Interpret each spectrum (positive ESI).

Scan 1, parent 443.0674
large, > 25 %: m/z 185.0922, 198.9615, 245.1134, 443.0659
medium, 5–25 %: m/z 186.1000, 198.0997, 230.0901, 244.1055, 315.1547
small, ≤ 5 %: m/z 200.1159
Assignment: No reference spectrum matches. Candidate ion formulas, none certain: C18H20ClN2O7S+, score 0.43. It comes off at 45 s.

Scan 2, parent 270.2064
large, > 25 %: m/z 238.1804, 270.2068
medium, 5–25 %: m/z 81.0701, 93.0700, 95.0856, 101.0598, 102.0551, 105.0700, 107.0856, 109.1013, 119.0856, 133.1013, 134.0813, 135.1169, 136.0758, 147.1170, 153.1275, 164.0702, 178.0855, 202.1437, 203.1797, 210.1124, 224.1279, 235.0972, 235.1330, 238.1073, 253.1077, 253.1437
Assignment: Tentative composition C15H28NO3+. It comes off at 326 s.
Peaks: 81.0701 C6H9+ | 93.0700 C7H9+ | 95.0856 C7H11+ | 101.0598 C5H9O2+ | 102.0551 C4H8NO2+ | 105.0700 C8H9+ | 107.0856 C8H11+ | 109.1013 C8H13+ | 119.0856 C9H11+ | 133.1013 C10H13+ | 134.0813 C5H12NO3+ | 135.1169 C10H15+ | 136.0758 C8H10NO+ | 147.1170 C11H15+ | 153.1275 C10H17O+ | 202.1437 C10H20NO3+ loss of C5H8 | 238.1804 C14H24NO2+ loss of CH4O | 270.2068 precursor

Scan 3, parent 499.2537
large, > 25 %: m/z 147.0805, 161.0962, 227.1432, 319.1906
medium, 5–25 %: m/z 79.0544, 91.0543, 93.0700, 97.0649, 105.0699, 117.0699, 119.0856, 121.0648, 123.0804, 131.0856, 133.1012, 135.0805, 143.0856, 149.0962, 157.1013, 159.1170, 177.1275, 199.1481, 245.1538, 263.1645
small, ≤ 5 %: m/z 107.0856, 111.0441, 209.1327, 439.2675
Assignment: Likely formula C25H38O10 ([M+H]+, ion C25H39O10+). It comes off at 424 s.
Peaks: 79.0544 C6H7+ | 91.0543 C7H7+ | 93.0700 C7H9+ | 97.0649 C6H9O+ | 105.0699 C8H9+ | 107.0856 C8H11+ | 111.0441 C6H7O2+ | 117.0699 C9H9+ | 119.0856 C9H11+ | 121.0648 C8H9O+ | 123.0804 C8H11O+ | 131.0856 C10H11+ | 133.1012 C10H13+ | 135.0805 C9H11O+ | 143.0856 C11H11+ | 147.0805 C10H11O+ | 149.0962 C10H13O+ | 157.1013 C12H13+ | 159.1170 C12H15+ | 161.0962 C11H13O+ | 177.1275 C12H17O+ | 199.1481 C15H19+ | 209.1327 C16H17+ | 227.1432 C16H19O+ | 245.1538 C16H21O2+ | 263.1645 C16H23O3+ | 319.1906 C19H27O4+

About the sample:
Source given for the study: Ocean Environmental Samples
Acquired on: Q Exactive
Method: Q Exactive LC-MS
Project: 220420 PlumesBlooms EnvMetabOrbi
